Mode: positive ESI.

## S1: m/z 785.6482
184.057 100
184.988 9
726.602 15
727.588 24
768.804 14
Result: Best ion formula, uncertain: C45H90N2O6P+. Much of the strong signal is not assigned to this ion. RT 58.1 min.

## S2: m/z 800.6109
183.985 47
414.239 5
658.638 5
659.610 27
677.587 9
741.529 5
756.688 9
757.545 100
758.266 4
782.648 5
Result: Best ion formula, uncertain: C45H87NO8P+. A better scan would help confirm this. Much of the strong signal is not assigned to this ion. RT 57.4 min.

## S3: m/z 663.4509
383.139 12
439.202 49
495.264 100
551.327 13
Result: [M+H]+ of C42H63O4P; probably Tris(2,4-di-tert-butylphenyl)phosphate, CC(C)(C)c1ccc(OP(=O)(Oc2ccc(C(C)(C)C)cc2C(C)(C)C)Oc2ccc(C(C)(C)C)cc2C(C)(C)C)c(C(C)(C)C)c1 or a near isomer. Confidence 0.83. RT 58.0 min.
Peak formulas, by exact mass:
- 383.139 = C22H24O4P+
- 439.202 = C26H32O4P+
- 495.264 = C30H40O4P+
- 551.327 = C34H48O4P+
Candidates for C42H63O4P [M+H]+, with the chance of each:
- Tris(2,4-di-tert-butylphenyl)phosphate, CC(C)(C)c1ccc(OP(=O)(Oc2ccc(C(C)(C)C)cc2C(C)(C)C)Oc2ccc(C(C)(C)C)cc2C(C)(C)C)c(C(C)(C)C)c1 0.43
- tris(3,5-ditert-butylphenyl) phosphate, CC(C)(C)c1cc(OP(=O)(Oc2cc(C(C)(C)C)cc(C(C)(C)C)c2)Oc2cc(C(C)(C)C)cc(C(C)(C)C)c2)cc(C(C)(C)C)c1 0.03
- none of these 0.54

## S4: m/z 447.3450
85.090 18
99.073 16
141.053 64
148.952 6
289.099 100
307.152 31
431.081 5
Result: Best ion formula, uncertain: C28H47O4+. A better scan would help confirm this. Much of the strong signal is not assigned to this ion. RT 57.3 min.

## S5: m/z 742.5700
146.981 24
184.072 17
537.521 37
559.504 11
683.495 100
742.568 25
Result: Best ion formula, uncertain: C40H82NNaO7P+. Confidence 0.71. RT 57.6 min.
Peak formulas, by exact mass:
- 146.981 = C2H5NaO4P+
- 537.521 = C35H69O3+
- 683.495 = C37H73NaO7P+ loss of C3H9N
- 742.568 = C40H82NNaO7P+ precursor

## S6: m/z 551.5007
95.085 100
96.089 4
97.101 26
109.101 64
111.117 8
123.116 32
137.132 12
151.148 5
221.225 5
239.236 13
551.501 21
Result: The ion is C35H67O4+. Class: Glycerolipids. Confidence 1.00. RT 58.2 min.
Peak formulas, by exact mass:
- 95.085 = C7H11+
- 97.101 = C7H13+
- 109.101 = C8H13+
- 111.117 = C8H15+
- 123.116 = C9H15+
- 137.132 = C10H17+
- 151.148 = C11H19+
- 221.225 = C16H29+
- 239.236 = C16H31O+
- 551.501 = C35H67O4+ precursor

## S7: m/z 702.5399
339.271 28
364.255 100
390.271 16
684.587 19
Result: The ion is C39H77NO7P+. RT 57.7 min.

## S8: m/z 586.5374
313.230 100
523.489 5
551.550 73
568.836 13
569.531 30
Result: Best ion formula, uncertain: C35H72NO5+. A better scan would help confirm this. Much of the strong signal is not assigned to this ion. RT 58.2 min.

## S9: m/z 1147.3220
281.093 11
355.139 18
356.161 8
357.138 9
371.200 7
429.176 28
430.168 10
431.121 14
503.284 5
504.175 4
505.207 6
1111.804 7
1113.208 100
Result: Best ion formula, uncertain: C54H60NaO26+. Much of the strong signal is not assigned to this ion. RT 57.9 min.

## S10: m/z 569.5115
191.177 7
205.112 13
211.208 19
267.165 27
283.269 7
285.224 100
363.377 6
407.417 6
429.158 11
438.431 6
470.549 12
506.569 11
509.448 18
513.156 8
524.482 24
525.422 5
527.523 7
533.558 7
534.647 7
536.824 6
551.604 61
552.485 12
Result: Best ion formula, uncertain: C35H69O5+. A better scan would help confirm this. Much of the strong signal is not assigned to this ion. RT 58.5 min.

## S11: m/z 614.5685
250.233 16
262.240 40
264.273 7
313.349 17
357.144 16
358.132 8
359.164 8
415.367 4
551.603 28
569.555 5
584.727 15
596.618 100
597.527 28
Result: Best ion formula, uncertain: C37H76NO5+. A better scan would help confirm this. Much of the strong signal is not assigned to this ion. RT 58.3 min.

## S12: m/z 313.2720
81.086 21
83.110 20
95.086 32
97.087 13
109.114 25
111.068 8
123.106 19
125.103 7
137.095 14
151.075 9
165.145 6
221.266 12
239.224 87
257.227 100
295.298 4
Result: Best ion formula, uncertain: C19H37O3+. Much of the strong signal is not assigned to this ion. RT 58.3 min.

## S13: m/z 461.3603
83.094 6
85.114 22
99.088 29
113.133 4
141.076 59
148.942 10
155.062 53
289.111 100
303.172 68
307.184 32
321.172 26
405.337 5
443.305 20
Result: The ion is C29H49O4+. A better scan would help confirm this. Much of the strong signal is not assigned to this ion. RT 57.2 min.

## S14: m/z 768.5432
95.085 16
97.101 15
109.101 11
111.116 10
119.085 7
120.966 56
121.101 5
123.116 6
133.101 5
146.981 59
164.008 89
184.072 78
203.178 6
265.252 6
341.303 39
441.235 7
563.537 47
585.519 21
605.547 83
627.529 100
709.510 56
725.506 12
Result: Fragments with one fitting formula: 133.101 C10H13+, 123.116 C9H15+, 121.101 C9H13+, 119.085 C9H11+, 111.116 C8H15+, 109.101 C8H13+, 97.101 C7H13+, 95.085 C7H11+. RT 57.5 min.

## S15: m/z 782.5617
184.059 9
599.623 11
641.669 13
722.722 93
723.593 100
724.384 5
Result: Best ion formula, uncertain: C42H82NNaO8P+. A better scan would help confirm this. RT 57.2 min.

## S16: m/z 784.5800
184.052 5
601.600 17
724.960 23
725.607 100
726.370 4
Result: Best ion formula, uncertain: C44H83NO8P+. A better scan would help confirm this. Much of the strong signal is not assigned to this ion. RT 57.8 min.

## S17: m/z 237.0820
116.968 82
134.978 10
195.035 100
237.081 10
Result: Probably not a sample metabolite as such: calcium adduct ion, CaC8H21O3S+. Confidence 0.93. RT 57.8 min.

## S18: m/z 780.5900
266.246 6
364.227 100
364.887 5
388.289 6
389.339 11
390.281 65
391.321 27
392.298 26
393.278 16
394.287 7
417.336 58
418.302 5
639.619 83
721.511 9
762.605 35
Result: The ion is C45H83NO7P+. A better scan would help confirm this. Confidence 0.95. RT 57.7 min.
Peak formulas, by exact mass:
- 266.246 = C17H32NO+
- 364.227 = C24H30NO2+
- 389.339 = C26H45O2+
- 391.321 = C25H43O3+
- 393.278 = C27H37O2+
- 417.336 = C27H45O3+
- 721.511 = C42H74O7P+ loss of C3H9N

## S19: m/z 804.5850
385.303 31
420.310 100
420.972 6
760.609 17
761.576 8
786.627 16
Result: The ion is C47H83NO7P+. A better scan would help confirm this. Confidence 0.98. RT 58.4 min.
Peak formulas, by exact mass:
- 420.310 = C25H42NO4+

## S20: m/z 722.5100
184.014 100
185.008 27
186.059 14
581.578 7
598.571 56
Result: The ion is C41H73NO7P+. A better scan would help confirm this. RT 57.1 min.

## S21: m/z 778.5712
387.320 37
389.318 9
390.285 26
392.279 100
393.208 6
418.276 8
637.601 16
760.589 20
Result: Likely the lipid PE 40:4 (C45H82NO8P, [M+H-H2O]+). Confidence 0.73. RT 57.3 min.
Peak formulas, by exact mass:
- 392.279 = C23H38NO4+

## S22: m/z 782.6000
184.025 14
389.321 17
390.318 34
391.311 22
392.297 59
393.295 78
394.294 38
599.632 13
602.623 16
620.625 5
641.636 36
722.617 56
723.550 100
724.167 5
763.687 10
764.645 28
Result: Best ion formula, uncertain: C45H85NO7P+. A better scan would help confirm this. RT 58.3 min.

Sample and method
Organism or sample type: Mus musculus
Acquired on: LTQ Orbitrap Velos
Preparation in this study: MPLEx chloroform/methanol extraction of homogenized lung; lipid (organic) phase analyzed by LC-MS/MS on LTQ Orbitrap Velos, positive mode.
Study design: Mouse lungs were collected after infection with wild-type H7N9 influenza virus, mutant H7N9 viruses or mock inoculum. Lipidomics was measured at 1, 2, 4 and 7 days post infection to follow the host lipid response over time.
Run details: material: lung; method: lipidomics LC-MS/MS positive mode, LTQ Orbitrap Velos; time: 4 days
Title: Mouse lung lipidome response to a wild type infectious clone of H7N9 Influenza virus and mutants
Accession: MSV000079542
